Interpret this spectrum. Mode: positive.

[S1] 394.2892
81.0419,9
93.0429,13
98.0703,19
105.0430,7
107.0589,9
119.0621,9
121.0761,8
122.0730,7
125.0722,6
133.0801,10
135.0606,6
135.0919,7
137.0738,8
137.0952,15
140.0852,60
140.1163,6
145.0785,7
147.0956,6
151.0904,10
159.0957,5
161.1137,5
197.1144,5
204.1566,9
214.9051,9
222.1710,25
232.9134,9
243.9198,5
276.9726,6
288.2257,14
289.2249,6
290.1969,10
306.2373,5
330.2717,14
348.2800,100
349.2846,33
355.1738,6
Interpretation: Mass differences fit CH2O2 + H2O to 330.2717. Small ions: 135.0919 C8H11N2+, 121.0761 C7H9N2+. No confident formula. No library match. Elutes at 2.6 min.

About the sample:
Species: Sarcophyton glaucum
Acquired on: maXis
Study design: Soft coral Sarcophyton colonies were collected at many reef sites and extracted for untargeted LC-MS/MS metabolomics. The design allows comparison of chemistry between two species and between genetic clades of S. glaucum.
Extract: dichloromethane-methanol (1:1)
Genotype: clade D
Material: soft coral tissue, dried
Method: C18 reverse phase, ESI positive, maXis
Latitude and longitude as deposited: 7.18 N, 134.36 E
Project: Sarcophyton coral samples from Palau
Repository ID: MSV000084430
